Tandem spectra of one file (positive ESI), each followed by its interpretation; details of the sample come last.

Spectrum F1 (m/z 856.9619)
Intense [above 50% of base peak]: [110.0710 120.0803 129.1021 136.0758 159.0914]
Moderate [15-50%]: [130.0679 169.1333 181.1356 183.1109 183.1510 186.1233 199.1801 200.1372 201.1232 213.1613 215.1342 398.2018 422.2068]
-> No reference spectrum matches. No formula scored well. Fragments with one fitting formula: 136.0758 C8H10NO+, 120.0803 C8H10N+. Observed at 440 s.

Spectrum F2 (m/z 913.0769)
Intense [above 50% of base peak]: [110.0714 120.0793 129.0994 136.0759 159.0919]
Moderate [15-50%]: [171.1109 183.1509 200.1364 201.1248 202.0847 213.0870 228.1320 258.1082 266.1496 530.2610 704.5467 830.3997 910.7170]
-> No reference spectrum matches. No formula scored well. Fragments with one fitting formula: 136.0759 C8H10NO+. Observed at 439 s.

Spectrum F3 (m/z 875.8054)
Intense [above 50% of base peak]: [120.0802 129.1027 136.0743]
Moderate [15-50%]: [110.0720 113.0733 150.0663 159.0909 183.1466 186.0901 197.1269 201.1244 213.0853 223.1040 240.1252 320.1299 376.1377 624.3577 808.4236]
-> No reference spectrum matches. No formula scored well. Fragments with one fitting formula: 159.0909 C10H11N2+, 129.1027 C6H13N2O+, 120.0802 C8H10N+. Observed at 460 s.

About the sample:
Species: Mus musculus
Instrument: maXis
Study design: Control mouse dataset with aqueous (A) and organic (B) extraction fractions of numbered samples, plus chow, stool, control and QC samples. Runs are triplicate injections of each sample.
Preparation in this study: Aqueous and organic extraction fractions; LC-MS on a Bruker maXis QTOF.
Extract: aqueous
Project: Mouse dataset
